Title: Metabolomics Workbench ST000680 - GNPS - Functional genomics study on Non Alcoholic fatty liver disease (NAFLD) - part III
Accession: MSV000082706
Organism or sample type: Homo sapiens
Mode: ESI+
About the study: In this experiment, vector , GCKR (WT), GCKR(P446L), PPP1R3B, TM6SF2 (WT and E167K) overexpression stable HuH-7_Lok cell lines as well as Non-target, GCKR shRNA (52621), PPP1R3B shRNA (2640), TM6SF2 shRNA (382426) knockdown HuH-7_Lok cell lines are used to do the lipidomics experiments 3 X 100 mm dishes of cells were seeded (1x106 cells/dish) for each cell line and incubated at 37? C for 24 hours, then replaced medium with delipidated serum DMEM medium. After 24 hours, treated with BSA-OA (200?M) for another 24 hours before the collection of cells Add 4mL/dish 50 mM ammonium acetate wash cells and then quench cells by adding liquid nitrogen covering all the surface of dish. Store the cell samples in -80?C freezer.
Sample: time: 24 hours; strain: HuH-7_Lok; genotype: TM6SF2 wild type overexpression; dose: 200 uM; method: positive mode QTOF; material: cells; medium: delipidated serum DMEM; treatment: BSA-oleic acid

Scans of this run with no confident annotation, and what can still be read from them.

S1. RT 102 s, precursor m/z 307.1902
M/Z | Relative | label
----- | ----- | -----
121.0287 | 31 | 
149.0227 | 1000 | C8H5O3+
177.0534 | 260 | 
195.0635 | 81 | 
307.1918 | 157 | precursor
Best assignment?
[M+H]+ of C18H26O4; a weak lead is 2-O-(3-methylbutyl) 1-O-pentyl benzene-1,2-dicarboxylate, CCCCCOC(=O)c1ccccc1C(=O)OCCC(C)C or something close to it. Likely class: Benzene and substituted derivatives.

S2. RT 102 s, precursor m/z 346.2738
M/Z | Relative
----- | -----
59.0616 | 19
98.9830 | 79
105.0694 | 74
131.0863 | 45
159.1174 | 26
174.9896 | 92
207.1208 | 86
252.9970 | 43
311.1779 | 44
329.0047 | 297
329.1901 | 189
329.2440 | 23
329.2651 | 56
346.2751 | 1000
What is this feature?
Tentative composition C22H36NO2+.

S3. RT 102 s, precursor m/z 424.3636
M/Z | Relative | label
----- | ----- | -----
89.0598 | 125 | 
133.0854 | 213 | 
149.0228 | 302 | 
151.0949 | 22 | 
167.0358 | 47 | 
177.1125 | 67 | 
195.1233 | 27 | 
239.1489 | 1000 | C10H23O6+
261.1519 | 21 | 
279.1561 | 53 | 
389.2669 | 24 | 
407.2818 | 247 | 
407.3360 | 500 | C22H47O6+ (NH3 lost)
424.3639 | 995 | precursor
Annotation?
[M+NH4]+ of C22H46O6; a weak lead is Laureth-5, CCCCCCCCCCCCOCCOCCOCCOCCOCCO or something close to it. Likely class: Organooxygen compounds.
Structure candidates for C22H46O6 [M+NH4]+, most likely first: Laureth-5, CCCCCCCCCCCCOCCOCCOCCOCCOCCO: 67% | CCCCCCC(C)CCCCOCCOCCOCCOCCOCCO: 5% | CCCCCCCCCC(C)COCCOCCOCCOCCOCCO: 4% | CCCCCCCCCCC(C)OCCOCCOCCOCCOCCO: 4% | not listed: 20%

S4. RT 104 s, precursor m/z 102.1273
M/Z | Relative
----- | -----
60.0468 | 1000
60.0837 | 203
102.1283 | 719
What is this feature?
Tentative composition C6H16N+.

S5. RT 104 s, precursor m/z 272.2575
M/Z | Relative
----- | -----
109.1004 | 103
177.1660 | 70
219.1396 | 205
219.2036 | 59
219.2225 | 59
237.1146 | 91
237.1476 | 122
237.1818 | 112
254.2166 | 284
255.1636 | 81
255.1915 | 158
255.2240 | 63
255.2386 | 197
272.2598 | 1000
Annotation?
Ion formula C16H34NO2+; adduct and structure open. A better scan would help confirm this.

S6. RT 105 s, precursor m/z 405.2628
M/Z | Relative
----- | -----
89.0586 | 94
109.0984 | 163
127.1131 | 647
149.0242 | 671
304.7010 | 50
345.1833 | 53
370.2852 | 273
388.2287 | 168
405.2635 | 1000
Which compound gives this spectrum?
Tentative composition C24H37O5+. A better scan would help confirm this.

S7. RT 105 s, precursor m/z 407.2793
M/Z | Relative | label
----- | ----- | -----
69.0715 | 65 | 
71.0874 | 69 | 
111.1169 | 57 | C8H15+
129.1263 | 81 | C8H17O+
149.0228 | 1000 | C8H5O3+
167.0342 | 113 | C8H7O4+
239.1492 | 110 | 
261.1499 | 55 | 
277.1383 | 50 | 
279.1615 | 268 | 
389.2531 | 40 | 
389.2709 | 60 | 
390.2270 | 72 | 
407.2769 | 474 | precursor
What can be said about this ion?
C24H39O5+; most likely C24H38O5 as [M+H]+. No structure assigned. Likely class: Benzene and substituted derivatives. A better scan would help confirm this.

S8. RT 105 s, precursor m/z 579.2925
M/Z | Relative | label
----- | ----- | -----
282.2773 | 65 | 
283.2806 | 69 | 
300.2924 | 53 | 
301.1408 | 1000 | C16H22NaO4+
301.2917 | 51 | 
458.2103 | 20 | 
519.2532 | 46 | 
579.2901 | 207 | precursor
What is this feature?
Tentative composition C32H44NaO8+.

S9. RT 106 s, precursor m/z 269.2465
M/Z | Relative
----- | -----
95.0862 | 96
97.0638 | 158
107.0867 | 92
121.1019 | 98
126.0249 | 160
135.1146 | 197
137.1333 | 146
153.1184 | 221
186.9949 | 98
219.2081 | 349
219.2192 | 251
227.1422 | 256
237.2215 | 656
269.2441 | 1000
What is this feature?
Small ions: 95.0862 C7H11+. Formula: undetermined. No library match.

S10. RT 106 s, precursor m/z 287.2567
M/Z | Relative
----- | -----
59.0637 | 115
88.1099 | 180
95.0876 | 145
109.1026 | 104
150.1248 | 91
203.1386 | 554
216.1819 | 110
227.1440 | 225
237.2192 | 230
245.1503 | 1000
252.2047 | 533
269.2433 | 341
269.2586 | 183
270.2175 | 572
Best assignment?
Tentative composition C17H35O3+. This ion alone may not settle the call.

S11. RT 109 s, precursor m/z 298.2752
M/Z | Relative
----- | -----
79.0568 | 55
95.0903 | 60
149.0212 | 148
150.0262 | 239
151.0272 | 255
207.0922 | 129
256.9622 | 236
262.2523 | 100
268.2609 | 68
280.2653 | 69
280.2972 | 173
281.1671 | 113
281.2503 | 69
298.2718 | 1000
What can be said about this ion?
Formula: undetermined. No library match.

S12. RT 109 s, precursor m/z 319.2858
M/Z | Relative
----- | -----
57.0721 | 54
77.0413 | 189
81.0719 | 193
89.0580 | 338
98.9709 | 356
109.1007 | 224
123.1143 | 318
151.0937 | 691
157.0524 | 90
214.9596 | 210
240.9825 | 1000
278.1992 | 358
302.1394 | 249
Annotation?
Tentative composition C18H39O4+. A better scan would help confirm this.

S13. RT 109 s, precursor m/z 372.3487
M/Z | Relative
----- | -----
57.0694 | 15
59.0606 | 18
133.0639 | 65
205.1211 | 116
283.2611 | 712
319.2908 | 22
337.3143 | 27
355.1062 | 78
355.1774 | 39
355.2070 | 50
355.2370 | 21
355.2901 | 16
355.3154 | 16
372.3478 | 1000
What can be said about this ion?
Tentative composition C22H46NO3+. A better scan would help confirm this.

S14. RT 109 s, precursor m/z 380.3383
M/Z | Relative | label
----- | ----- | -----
89.0593 | 172 | 
102.1279 | 104 | 
133.0844 | 186 | 
151.0962 | 34 | 
177.1109 | 62 | 
195.1223 | 1000 | C8H19O5+
251.0457 | 45 | 
363.3111 | 914 | C20H43O5+ (NH3 lost)
380.3368 | 550 | precursor
Identity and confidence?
[M+NH4]+ of C20H42O5; probably 3,6,9,12-Tetraoxatetracosan-1-ol, CCCCCCCCCCCCOCCOCCOCCOCCO or a near isomer. Likely class: Organooxygen compounds.
Structure candidates for C20H42O5 [M+NH4]+, most likely first: 3,6,9,12-Tetraoxatetracosan-1-ol, CCCCCCCCCCCCOCCOCCOCCOCCO: 79% | 2-[2-[2-[2-(3-methylundecoxy)ethoxy]ethoxy]ethoxy]ethanol, CCCCCCCCC(C)CCOCCOCCOCCOCCO: 4% | not listed: 17%

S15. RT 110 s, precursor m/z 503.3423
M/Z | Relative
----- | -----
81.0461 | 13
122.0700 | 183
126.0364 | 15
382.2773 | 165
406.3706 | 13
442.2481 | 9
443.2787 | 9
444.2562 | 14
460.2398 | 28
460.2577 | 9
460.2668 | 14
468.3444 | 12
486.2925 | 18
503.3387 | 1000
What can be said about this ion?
Tentative composition C28H47N4O2S+. A better scan would help confirm this.
